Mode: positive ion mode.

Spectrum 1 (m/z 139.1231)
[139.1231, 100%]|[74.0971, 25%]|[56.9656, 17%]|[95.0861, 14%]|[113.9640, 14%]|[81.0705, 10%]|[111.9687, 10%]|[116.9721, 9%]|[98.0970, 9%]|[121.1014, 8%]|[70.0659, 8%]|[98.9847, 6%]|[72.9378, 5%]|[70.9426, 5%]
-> Tentative composition C8H15N2+. This spectrum alone may not be enough to confirm it. RT 185 s.

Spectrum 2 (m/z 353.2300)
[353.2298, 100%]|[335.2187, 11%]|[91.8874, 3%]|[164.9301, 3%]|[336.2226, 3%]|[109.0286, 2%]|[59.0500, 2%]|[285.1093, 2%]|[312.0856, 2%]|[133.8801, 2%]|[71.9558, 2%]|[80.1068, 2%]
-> Tentative composition C18H34NaO5+. A better scan would help confirm this. RT 186 s.

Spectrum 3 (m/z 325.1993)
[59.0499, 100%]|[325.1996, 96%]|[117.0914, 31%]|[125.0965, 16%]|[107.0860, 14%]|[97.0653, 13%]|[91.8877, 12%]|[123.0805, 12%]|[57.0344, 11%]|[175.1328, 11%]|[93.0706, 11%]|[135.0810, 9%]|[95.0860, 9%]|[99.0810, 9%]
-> Tentative composition C16H30NaO5+. Another ion of the same compound would help confirm this. RT 186 s.
Annotated peaks: 57.0344 C3H5O+; 59.0499 C3H7O+; 93.0706 C7H9+; 95.0860 C7H11+; 97.0653 C6H9O+; 99.0810 C6H11O+; 107.0860 C8H11+; 117.0914 C6H13O2+; 123.0805 C8H11O+; 125.0965 C8H13O+; 135.0810 C9H11O+; 175.1328 C9H19O3+; 325.1996 C16H30NaO5+ (precursor)

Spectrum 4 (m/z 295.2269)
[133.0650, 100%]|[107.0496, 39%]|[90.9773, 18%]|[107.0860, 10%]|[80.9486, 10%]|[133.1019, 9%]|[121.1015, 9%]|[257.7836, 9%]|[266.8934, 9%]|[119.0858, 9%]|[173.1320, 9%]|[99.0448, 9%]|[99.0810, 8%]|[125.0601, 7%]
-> Ion C18H31O3+, likely [M+H]+ of C18H30O3; structure open. RT 186 s.
Annotated peaks: 99.0448 C5H7O2+; 99.0810 C6H11O+; 107.0496 C7H7O+; 107.0860 C8H11+; 119.0858 C9H11+; 121.1015 C9H13+; 125.0601 C7H9O2+; 133.0650 C9H9O+; 133.1019 C10H13+

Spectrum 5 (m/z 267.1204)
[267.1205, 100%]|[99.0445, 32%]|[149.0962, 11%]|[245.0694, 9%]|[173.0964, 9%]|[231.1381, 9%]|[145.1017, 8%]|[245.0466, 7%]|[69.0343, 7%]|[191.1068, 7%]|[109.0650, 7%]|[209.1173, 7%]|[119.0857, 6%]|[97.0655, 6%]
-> Tentative composition C12H20NaO5+. RT 187 s.
Annotated peaks: 69.0343 C4H5O+; 97.0655 C6H9O+; 99.0445 C5H7O2+; 109.0650 C7H9O+; 119.0857 C9H11+; 145.1017 C11H13+; 149.0962 C10H13O+; 173.0964 C12H13O+; 191.1068 C12H15O2+; 209.1173 C12H17O3+; 267.1205 C12H20NaO5+ (precursor)

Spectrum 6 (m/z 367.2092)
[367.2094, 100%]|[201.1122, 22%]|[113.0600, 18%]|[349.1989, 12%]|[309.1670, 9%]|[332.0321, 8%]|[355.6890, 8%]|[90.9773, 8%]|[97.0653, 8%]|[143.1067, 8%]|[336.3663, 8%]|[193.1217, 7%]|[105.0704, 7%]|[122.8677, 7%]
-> Tentative composition C18H32NaO6+. A better scan would help confirm this. RT 187 s.
Annotated peaks: 97.0653 C6H9O+; 105.0704 C8H9+; 113.0600 C6H9O2+; 143.1067 C8H15O2+; 201.1122 C10H17O4+; 309.1670 C15H26NaO5+; 349.1989 C18H30NaO5+; 367.2094 C18H32NaO6+ (precursor)

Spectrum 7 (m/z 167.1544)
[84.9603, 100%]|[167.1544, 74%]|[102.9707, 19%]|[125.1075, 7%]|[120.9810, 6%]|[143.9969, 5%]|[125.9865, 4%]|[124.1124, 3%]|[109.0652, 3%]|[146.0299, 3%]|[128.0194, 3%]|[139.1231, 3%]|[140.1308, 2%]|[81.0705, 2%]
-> Tentative composition C10H19N2+. This spectrum alone may not be enough to confirm it. Much of the strong signal is not assigned to this ion. RT 188 s.

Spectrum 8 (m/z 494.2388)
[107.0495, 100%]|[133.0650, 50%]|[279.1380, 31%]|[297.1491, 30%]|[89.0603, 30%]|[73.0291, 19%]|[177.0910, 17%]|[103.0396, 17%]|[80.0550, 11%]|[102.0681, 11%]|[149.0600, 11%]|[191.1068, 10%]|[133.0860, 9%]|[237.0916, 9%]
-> [M+NH4]+ of C25H32O9; probably O=C(CCc1ccc(O)cc1)CC(CCc1ccc(O)cc1)OC1OC(CO)C(O)C(O)C1O or a near isomer. Likely class: Diarylheptanoids. RT 188 s.
Annotated peaks: 73.0291 C3H5O2+; 89.0603 C4H9O2+; 103.0396 C4H7O3+; 107.0495 C7H7O+; 133.0650 C9H9O+; 133.0860 C6H13O3+; 149.0600 C9H9O2+; 177.0910 C11H13O2+; 191.1068 C12H15O2+; 237.0916 C16H13O2+; 297.1491 C19H21O3+
Chance of each structure for C25H32O9 [M+NH4]+: O=C(CCc1ccc(O)cc1)CC(CCc1ccc(O)cc1)OC1OC(CO)C(O)C(O)C1O 0.35; O=C(CCc1ccc(O)cc1)CC(CCc1ccc(O)cc1)C1(O)OC(CO)C(O)C(O)C1O 0.05; O=C(CCc1ccc(O)cc1)CC(CCc1ccc(O)cc1)OCC1OC(O)C(O)C(O)C1O 0.04; not listed 0.56

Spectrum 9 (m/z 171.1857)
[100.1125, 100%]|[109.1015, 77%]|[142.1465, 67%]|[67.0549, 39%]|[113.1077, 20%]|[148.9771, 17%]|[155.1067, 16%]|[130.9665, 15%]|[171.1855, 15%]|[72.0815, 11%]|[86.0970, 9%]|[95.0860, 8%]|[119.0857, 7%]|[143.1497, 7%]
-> Ion C10H23N2+, likely [M+H]+ of C10H22N2; structure open. RT 189 s.
Annotated peaks: 67.0549 C5H7+; 72.0815 C4H10N+; 86.0970 C5H12N+; 100.1125 C6H14N+; 113.1077 C6H13N2+; 171.1855 C10H23N2+ (precursor)

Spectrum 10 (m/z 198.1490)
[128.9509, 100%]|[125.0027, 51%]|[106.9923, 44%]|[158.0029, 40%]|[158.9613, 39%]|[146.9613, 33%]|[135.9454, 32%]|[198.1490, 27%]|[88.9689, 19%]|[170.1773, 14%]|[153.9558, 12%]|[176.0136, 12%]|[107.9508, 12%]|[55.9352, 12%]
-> Tentative composition C11H20NO2+. A better scan would help confirm this. Much of the strong signal is not assigned to this ion. RT 189 s.

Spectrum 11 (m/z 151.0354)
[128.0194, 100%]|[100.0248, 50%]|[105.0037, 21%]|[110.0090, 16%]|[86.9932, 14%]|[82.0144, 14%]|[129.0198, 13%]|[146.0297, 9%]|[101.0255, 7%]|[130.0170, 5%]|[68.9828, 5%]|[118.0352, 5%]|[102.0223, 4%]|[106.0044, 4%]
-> Probably not a sample metabolite as such: magnesium adduct ion, MgC5H7N2O2+. RT 189 s.

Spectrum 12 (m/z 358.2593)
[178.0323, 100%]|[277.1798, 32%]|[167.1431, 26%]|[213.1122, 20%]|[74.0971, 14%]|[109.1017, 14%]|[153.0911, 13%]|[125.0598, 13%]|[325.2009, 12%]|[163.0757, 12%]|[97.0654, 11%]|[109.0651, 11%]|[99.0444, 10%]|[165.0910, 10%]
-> Tentative composition C19H36NO5+. A better scan would help confirm this. RT 193 s.
Annotated peaks: 74.0971 C4H12N+; 97.0654 C6H9O+; 99.0444 C5H7O2+; 109.0651 C7H9O+; 109.1017 C8H13+; 125.0598 C7H9O2+; 153.0911 C9H13O2+; 163.0757 C10H11O2+; 165.0910 C10H13O2+; 167.1431 C11H19O+; 213.1122 C11H17O4+; 277.1798 C17H25O3+

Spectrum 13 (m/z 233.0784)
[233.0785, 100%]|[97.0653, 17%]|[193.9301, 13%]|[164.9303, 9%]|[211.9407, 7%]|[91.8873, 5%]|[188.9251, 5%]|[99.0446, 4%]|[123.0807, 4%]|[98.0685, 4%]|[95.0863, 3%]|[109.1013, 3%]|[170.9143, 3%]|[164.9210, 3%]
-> Ion formula C11H14NaO4+; adduct and structure open. A better scan would help confirm this. RT 194 s.

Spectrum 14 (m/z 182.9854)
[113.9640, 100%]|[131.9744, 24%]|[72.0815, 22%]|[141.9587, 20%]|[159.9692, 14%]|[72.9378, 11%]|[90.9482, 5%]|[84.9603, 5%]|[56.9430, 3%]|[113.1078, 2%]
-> Likely inorganic or metal-containing ion. RT 195 s.

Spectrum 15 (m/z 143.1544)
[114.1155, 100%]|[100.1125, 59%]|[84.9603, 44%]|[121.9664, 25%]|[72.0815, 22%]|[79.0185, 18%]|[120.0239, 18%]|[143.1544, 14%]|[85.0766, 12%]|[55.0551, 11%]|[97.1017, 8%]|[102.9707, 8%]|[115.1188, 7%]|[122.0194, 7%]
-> Ion C8H19N2+, likely [M+H]+ of C8H18N2; structure open. RT 195 s.
Annotated peaks: 55.0551 C4H7+; 72.0815 C4H10N+; 85.0766 C4H9N2+; 97.1017 C7H13+; 100.1125 C6H14N+; 143.1544 C8H19N2+ (precursor)

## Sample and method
Organism or sample type: Homo sapiens
Instrument: Q Exactive
Study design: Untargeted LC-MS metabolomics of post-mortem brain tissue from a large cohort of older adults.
Sample: material: brain tissue
Title: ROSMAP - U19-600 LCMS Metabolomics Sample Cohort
